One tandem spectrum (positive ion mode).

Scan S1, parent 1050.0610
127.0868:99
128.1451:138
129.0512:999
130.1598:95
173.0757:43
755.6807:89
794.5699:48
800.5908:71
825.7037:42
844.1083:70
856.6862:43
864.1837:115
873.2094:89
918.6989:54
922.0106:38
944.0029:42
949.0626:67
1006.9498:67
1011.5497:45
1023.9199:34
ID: No annotation. RT = 147 s

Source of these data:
Acquired on: maXis
Method: C18 reverse phase, ESI positive, maXis
Run type: blank
Study: Shiseido skin samples
Repository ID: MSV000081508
